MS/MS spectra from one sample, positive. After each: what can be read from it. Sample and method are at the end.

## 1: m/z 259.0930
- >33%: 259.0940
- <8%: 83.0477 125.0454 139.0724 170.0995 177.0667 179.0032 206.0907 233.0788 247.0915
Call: Best ion formula, uncertain: C13H16NaO4+. This scan alone may not settle the call. Observed at 242 s.

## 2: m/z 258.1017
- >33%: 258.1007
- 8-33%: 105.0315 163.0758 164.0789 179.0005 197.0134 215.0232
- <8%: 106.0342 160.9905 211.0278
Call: Probably not a sample metabolite as such: calcium adduct ion, CaC10H20NO4+. Confidence 0.52. Observed at 235 s.

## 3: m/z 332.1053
- >33%: 140.0127 149.0590 [C9H9O2+] 332.1049 [precursor]
- 8-33%: 177.0286
- <8%: 105.0315 150.0600 276.0401
Call: Ion C18H19ClNO3+, likely [M+H]+ of C18H18ClNO3; structure open. This scan alone may not settle the call. Confidence 0.73. Observed at 260 s.

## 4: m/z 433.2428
- >33%: 125.0961 [C8H13O+] 227.1285 245.1376 [C12H21O5+] 415.2323 [C21H35O8+ loss of H2O]
- 8-33%: 97.1011 [C7H13+] 171.1006 [C9H15O3+] 189.1103 228.1290 397.2222 [C21H33O7+ loss of 2 H2O] 416.2390 [C21H36O8+•]
Call: The ion is C21H37O9+. Confidence 0.98. Observed at 253 s.

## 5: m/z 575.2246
- >33%: 261.1101 [C15H17O4+] 337.1044
- 8-33%: 338.1086
- <8%: 262.1143 358.0846
Call: Best ion formula, uncertain: C31H36NaO9+. Confidence 0.60. Observed at 238 s.

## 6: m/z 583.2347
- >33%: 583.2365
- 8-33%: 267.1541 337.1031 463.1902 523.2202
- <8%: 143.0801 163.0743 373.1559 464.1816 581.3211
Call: The ion is C26H40NaO13+. This scan alone may not settle the call. Observed at 262 s.

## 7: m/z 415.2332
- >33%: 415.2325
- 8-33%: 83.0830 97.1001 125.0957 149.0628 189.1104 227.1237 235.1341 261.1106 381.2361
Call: Best ion formula, uncertain: C21H35O8+. This scan alone may not settle the call. Observed at 251 s.

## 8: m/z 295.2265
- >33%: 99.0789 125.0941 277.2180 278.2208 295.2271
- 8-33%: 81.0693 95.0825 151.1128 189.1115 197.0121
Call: The ion is C18H31O3+. Observed at 242 s.

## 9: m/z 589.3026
- >33%: 464.2184 465.2245 [C28H33O6+] 589.3024 [precursor]
- 8-33%: 333.1828 [C23H25O2+] 346.1900 [C22H24N3O+] 347.1949 348.2109 [C15H30N3O6+] 406.2142 [C29H28NO+] 421.2360 466.2327 [C26H32N3O5+]
Call: Ion C33H41N4O6+, likely [M+H]+ of C33H40N4O6; structure open. Likely class: Tetrapyrroles and derivatives. Confidence 0.84. Observed at 236 s.
Ranked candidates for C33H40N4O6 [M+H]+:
  CC=C1C(=CC2=NC(=Cc3[nH]c(CC4NC(=O)C(CC)=C4C)c(C)c3CCC(=O)O)C(CCC(=O)O)=C2C)NC(=O)C1C (in silico), p=0.13
  something else, p=0.87

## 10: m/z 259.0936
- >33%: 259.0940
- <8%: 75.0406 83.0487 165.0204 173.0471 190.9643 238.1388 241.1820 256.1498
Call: The ion is C13H16NaO4+. This scan alone may not settle the call. Observed at 248 s.

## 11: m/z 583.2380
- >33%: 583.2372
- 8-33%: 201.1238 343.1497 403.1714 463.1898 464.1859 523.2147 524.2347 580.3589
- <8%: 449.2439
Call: Best ion formula, uncertain: C26H40NaO13+. This scan alone may not settle the call. Observed at 261 s.

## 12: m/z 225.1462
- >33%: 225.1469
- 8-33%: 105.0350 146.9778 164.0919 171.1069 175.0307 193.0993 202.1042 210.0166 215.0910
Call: No formula scored well. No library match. Observed at 257 s.

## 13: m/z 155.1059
- >33%: 109.1000 [C8H13+ loss of CH2O2] 137.0948 [C9H13O+ loss of H2O]
- 8-33%: 155.1061 [precursor]
- <8%: 95.0470 95.0835 110.1041
Call: Ion C9H15O2+, likely [M+H]+ of C9H14O2; structure open. This scan alone may not settle the call. Confidence 0.70. Observed at 251 s.
Ranked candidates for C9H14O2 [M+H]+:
  4-methyl-2-propan-2-yl-2,3-dihydropyran-6-one, CC1=CC(=O)OC(C(C)C)C1, p=0.27
  2-nonen-4-olide, CCCCCC1C=CC(=O)O1, p=0.12
  2-butan-2-yl-2,3-dihydropyran-6-one, CCC(C)C1CC=CC(=O)O1, p=0.03
  something else, p=0.58

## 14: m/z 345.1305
- >33%: 163.0741 [C10H11O2+] 345.1270 [precursor]
- 8-33%: 105.0321 164.0784 179.0672 [C8H12NaO3+]
- <8%: 106.0384 165.0774 183.0983 [C8H16NaO3+] 193.1100 261.1054
Call: Best ion formula, uncertain: C17H22NaO6+. This scan alone may not settle the call. Confidence 0.81. Observed at 259 s.

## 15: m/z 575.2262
- >33%: 337.1047
- 8-33%: 261.1094 [C13H18NaO4+] 338.1080
- <8%: 262.1140
Call: Best ion formula, uncertain: C31H36NaO9+. Confidence 0.60. Observed at 237 s.

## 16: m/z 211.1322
- >33%: 105.0327 [C7H5O+] 149.0589 [C9H9O2+ loss of C3H10O]
- 8-33%: 150.0665 [C9H10O2+•] 193.1194 211.1286
- <8%: 79.0518 83.0518 83.0846 [C6H11+] 119.0807 175.1153
Call: Ion C12H19O3+, likely [M+H]+ of C12H18O3; structure open. This scan alone may not settle the call. Confidence 0.79. Observed at 256 s.

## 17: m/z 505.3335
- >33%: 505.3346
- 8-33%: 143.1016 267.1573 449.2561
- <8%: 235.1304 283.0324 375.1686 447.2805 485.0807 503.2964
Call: Best ion formula, uncertain: C24H50NaO9+. This ion alone may not settle the call. Observed at 254 s.

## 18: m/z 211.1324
- >33%: 105.0312 149.0598 [C9H9O2+ loss of C3H10O]
- 8-33%: 175.1110 [C12H15O+ loss of 2 H2O] 193.1225 [C12H17O2+ loss of H2O] 211.1336 [precursor]
- <8%: 122.0322 147.1207 150.0625 165.1267 207.0327
Call: Ion C12H19O3+, likely [M+H]+ of C12H18O3; structure open. This scan alone may not settle the call. Confidence 0.79. Observed at 255 s.

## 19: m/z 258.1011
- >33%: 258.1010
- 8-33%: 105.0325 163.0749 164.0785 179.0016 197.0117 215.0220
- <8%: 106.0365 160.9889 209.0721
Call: Probably not a sample metabolite as such: calcium adduct ion, CaC10H20NO4+. Confidence 0.52. Observed at 233 s.

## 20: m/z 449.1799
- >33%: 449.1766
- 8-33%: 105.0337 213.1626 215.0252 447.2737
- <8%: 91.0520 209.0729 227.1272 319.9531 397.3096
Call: Best ion formula, uncertain: C21H30NaO9+. This scan alone may not settle the call. Observed at 261 s.

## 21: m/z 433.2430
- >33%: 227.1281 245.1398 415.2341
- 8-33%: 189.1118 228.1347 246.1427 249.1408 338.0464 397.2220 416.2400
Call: Best ion formula, uncertain: C21H37O9+. This scan alone may not settle the call. Observed at 253 s.

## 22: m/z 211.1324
- >33%: 149.0590 [C9H9O2+ loss of C3H10O]
- 8-33%: 105.0315 150.0617 211.1362
- <8%: 81.0299 83.0467 106.0505 119.0853 [C9H11+ loss of C3H8O3] 135.1183 191.0676
Call: The ion is C12H19O3+. This scan alone may not settle the call. Confidence 0.95. Observed at 260 s.

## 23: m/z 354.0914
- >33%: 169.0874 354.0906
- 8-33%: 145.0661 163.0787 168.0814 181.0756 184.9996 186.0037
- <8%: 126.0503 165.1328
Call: Best ion formula, uncertain: C18H16N3O3S+. This scan alone may not settle the call. Observed at 253 s.

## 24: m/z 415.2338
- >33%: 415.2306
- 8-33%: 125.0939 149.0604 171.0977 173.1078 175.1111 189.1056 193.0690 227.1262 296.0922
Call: Best ion formula, uncertain: C21H35O8+. This scan alone may not settle the call. Observed at 248 s.

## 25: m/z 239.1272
- >33%: 105.0323 [C7H5O+] 163.0745 [C10H11O2+ loss of C3H8O2]
- 8-33%: 164.0790
- <8%: 106.0357 117.0895
Call: Ion C13H19O4+, likely [M+H]+ of C13H18O4; structure open. This scan alone may not settle the call. Confidence 0.93. Observed at 236 s.
Ranked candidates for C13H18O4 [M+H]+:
  1-(2-hydroxypropoxy)propan-2-yl benzoate, CC(O)COCC(C)OC(=O)c1ccccc1, p=0.17
  1-(1-hydroxypropan-2-yloxy)propan-2-yl benzoate, CC(CO)OCC(C)OC(=O)c1ccccc1, p=0.08
  2-(2-hydroxypropoxy)propyl benzoate, CC(O)COC(C)COC(=O)c1ccccc1, p=0.08
  3-(3-hydroxypropoxy)propyl benzoate, O=C(OCCCOCCCO)c1ccccc1, p=0.05
  2-(1-hydroxypropan-2-yloxy)propyl benzoate, CC(CO)OC(C)COC(=O)c1ccccc1, p=0.04
  something else, p=0.58

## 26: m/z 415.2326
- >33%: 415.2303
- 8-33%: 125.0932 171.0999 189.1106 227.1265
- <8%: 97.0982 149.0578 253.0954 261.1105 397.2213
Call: The ion is C21H35O8+. This ion alone may not settle the call. Observed at 252 s.

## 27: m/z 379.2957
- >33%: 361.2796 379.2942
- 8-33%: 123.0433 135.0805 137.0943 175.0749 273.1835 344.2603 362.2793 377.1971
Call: Best ion formula, uncertain: C22H39N2O3+. This scan alone may not settle the call. Observed at 251 s.

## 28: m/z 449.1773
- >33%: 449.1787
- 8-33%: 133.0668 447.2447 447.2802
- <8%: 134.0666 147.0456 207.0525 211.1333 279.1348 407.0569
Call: Best ion formula, uncertain: C21H30NaO9+. This scan alone may not settle the call. Observed at 264 s.

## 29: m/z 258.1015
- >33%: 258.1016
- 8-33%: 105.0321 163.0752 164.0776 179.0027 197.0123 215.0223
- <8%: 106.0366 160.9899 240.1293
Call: Probably not a sample metabolite as such: calcium adduct ion, CaC10H20NO4+. Confidence 0.52. Observed at 234 s.

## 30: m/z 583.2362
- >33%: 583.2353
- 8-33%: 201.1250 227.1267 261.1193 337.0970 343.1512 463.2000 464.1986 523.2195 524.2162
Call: Best ion formula, uncertain: C26H40NaO13+. This scan alone may not settle the call. Observed at 263 s.

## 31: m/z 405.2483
- >33%: 189.1120 [C9H17O4+] 217.1433 [C11H21O4+] 227.1303 245.1380 [C12H21O5+] 387.2382 [C20H35O7+ loss of H2O]
- 8-33%: 171.1013 [C9H15O3+] 369.2327 388.2408 403.1674 403.2226
Call: Best ion formula, uncertain: C20H37O8+. Observed at 240 s.

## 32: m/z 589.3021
- >33%: 589.3013 [precursor]
- 8-33%: 333.1844 [C23H25O2+] 346.1910 [C22H24N3O+] 348.2053 [C22H26N3O+] 406.2130 464.2174 [C26H30N3O5+] 465.2232 [C26H31N3O5+•] 466.2295
- <8%: 392.1959 [C23H26N3O3+] 421.2374
Call: Ion C33H41N4O6+, likely [M+H]+ of C33H40N4O6; structure open. Likely class: Tetrapyrroles and derivatives. Confidence 0.85. Observed at 237 s.
Ranked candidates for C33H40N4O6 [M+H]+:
  CC=C1C(=CC2=NC(=Cc3[nH]c(CC4NC(=O)C(CC)=C4C)c(C)c3CCC(=O)O)C(CCC(=O)O)=C2C)NC(=O)C1C (in silico), p=0.13
  something else, p=0.87

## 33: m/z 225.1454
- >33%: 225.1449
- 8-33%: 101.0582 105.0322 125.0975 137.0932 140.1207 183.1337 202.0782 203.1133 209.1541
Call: Losses from the precursor: C2H2O to 183.1337. No formula scored well. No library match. Observed at 254 s.

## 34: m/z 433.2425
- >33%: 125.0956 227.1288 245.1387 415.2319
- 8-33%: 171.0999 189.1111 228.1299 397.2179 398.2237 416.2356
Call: Best ion formula, uncertain: C21H37O9+. This scan alone may not settle the call. Observed at 252 s.

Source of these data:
Organism or sample type: Homo sapiens
MS platform: maXis
Run details: material: feces
Study: Danone fermentation study
